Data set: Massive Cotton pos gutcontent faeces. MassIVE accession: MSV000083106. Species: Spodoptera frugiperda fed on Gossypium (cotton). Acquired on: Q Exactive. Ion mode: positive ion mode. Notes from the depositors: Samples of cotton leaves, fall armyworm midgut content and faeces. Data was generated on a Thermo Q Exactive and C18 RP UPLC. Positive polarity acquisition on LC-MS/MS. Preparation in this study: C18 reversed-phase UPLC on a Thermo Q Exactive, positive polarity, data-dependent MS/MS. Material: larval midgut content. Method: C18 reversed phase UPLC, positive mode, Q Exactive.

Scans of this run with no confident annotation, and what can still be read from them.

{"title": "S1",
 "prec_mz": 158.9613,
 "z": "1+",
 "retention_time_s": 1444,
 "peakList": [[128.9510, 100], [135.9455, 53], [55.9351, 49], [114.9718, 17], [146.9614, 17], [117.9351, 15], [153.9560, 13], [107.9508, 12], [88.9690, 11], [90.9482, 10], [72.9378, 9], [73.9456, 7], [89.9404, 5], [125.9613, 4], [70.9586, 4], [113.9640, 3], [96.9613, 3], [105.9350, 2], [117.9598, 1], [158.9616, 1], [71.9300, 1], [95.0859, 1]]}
Reads as inorganic or metal-containing ion.

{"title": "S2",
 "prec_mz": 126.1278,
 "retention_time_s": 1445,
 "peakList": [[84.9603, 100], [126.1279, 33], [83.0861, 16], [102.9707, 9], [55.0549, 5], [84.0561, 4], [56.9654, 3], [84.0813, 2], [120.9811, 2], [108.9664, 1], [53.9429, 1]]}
Tentative composition C8H16N+. Much of the strong signal is not assigned to this ion.

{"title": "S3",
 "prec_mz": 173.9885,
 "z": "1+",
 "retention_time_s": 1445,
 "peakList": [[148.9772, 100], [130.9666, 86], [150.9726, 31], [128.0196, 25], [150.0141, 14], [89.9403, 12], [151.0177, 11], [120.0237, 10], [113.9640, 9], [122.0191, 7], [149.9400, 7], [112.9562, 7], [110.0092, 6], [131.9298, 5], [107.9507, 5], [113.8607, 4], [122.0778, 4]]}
Reads as inorganic or metal-containing ion. A better scan would help confirm this.

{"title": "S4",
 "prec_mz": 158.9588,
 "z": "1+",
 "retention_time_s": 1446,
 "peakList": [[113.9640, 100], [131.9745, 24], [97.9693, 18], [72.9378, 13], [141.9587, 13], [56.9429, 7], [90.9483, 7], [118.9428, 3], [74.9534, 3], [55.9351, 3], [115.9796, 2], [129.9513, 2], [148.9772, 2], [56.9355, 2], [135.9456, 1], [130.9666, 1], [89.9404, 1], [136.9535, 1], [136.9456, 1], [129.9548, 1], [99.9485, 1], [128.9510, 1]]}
Reads as inorganic or metal-containing ion.

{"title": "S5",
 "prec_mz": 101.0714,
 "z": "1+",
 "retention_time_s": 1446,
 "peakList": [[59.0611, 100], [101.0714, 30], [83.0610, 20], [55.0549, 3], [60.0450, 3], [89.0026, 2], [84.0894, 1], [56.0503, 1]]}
Likely formula C4H8N2O ([M+H]+, ion C4H9N2O+).
Fragment ions: 59.0611 C2H7N2+ loss of C2H2O; 83.0610 C4H7N2+ loss of H2O; 101.0714 C4H9N2O+ precursor

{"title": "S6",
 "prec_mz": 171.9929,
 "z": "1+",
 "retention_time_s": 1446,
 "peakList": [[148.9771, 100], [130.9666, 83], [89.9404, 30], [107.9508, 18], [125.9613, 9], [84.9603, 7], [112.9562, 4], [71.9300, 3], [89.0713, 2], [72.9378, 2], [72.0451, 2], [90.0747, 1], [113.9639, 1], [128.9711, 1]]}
Reads as inorganic or metal-containing ion.

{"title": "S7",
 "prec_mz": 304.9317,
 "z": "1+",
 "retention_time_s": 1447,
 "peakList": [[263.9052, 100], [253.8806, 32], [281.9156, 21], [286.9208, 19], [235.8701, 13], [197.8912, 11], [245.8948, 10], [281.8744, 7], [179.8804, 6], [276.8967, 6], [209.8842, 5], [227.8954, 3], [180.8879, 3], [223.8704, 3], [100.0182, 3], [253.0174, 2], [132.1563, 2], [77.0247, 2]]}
Reads as inorganic or metal-containing ion.

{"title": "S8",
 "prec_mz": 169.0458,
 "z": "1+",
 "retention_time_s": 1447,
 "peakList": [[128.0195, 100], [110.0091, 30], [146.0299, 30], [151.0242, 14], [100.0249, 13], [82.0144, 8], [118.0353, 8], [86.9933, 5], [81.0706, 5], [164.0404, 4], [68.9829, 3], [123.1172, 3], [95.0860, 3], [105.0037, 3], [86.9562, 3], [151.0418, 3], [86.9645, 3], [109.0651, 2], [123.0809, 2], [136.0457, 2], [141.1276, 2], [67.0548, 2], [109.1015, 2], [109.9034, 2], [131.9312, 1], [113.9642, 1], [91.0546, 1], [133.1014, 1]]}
Likely magnesium adduct ion: MgC5H9N2O3+.

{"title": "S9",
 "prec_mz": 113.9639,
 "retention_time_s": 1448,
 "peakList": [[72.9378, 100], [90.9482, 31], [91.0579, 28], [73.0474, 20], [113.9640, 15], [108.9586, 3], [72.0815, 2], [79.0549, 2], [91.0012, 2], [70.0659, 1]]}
Likely iron adduct ion: FeC2H4NO+.

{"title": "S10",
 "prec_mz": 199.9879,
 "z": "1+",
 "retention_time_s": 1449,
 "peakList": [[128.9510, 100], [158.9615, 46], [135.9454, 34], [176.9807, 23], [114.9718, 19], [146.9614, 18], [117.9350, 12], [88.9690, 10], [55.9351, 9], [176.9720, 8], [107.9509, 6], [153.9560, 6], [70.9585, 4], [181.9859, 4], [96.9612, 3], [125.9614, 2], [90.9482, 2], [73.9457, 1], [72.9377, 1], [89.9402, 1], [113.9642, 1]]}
Reads as inorganic or metal-containing ion.

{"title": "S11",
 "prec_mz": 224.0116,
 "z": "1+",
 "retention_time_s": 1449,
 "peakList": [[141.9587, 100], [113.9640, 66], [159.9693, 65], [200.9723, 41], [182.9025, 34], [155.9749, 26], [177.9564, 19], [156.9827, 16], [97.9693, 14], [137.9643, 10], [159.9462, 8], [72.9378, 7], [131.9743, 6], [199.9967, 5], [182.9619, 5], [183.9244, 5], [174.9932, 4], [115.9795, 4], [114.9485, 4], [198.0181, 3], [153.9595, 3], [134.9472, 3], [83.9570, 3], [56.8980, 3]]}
Reads as inorganic or metal-containing ion.

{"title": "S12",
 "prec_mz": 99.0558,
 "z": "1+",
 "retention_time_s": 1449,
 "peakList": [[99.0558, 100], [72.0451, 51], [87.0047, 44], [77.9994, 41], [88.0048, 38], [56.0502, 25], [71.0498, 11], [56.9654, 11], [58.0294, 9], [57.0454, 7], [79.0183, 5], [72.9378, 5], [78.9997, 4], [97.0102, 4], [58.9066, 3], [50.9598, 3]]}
Mass differences fit HCN to 72.0451, C2H2O to 57.0454, HNCO to 56.0502. By mass alone: 72.0451 C3H6NO+, 71.0498 C4H7O+, 58.0294 C2H4NO+, 57.0454 C2H5N2+, 56.0502 C3H6N+.

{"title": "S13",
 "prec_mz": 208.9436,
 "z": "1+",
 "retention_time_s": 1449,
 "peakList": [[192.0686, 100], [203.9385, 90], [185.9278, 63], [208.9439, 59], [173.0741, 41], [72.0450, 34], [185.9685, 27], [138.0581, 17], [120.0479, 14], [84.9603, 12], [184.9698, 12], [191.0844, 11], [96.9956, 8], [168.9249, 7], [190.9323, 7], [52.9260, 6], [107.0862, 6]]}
No confident match or formula.

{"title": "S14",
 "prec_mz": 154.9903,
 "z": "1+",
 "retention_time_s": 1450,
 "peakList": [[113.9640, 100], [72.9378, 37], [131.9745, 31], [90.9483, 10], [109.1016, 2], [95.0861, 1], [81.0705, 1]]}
Reads as inorganic or metal-containing ion.

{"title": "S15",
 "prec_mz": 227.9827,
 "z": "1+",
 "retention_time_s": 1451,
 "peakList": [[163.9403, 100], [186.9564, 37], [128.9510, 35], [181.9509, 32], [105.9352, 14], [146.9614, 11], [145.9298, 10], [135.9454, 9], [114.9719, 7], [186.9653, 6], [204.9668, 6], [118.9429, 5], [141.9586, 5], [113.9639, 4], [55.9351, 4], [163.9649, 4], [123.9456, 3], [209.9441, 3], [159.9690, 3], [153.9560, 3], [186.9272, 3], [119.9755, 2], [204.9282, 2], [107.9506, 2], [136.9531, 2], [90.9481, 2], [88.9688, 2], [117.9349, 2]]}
Reads as inorganic or metal-containing ion.

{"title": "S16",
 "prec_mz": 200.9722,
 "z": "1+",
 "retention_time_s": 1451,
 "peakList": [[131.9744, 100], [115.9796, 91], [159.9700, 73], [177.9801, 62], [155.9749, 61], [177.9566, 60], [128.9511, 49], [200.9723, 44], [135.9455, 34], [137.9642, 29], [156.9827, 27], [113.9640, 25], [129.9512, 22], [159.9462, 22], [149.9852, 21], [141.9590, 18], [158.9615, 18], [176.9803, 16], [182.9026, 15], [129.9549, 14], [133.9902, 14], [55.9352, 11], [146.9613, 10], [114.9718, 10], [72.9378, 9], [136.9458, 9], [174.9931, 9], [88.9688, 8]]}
Reads as inorganic or metal-containing ion.

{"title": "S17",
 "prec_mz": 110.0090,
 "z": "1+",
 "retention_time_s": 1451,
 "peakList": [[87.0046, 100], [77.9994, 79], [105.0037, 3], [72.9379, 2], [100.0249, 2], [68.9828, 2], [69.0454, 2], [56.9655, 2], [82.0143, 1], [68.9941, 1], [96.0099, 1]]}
Likely magnesium adduct ion: MgC3H4NO2+.

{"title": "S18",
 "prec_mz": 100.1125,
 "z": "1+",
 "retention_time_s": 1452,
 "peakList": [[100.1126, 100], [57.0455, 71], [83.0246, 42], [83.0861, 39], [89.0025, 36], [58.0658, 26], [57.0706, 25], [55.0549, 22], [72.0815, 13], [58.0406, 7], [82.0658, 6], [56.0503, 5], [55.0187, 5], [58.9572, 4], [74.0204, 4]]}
Likely formula C6H13N ([M+H]+, ion C6H14N+).

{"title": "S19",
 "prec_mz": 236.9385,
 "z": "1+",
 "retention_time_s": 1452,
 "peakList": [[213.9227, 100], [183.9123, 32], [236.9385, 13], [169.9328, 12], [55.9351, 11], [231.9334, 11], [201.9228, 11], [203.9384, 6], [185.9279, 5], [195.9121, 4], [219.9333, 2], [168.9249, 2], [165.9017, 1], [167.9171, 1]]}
Reads as inorganic or metal-containing ion.
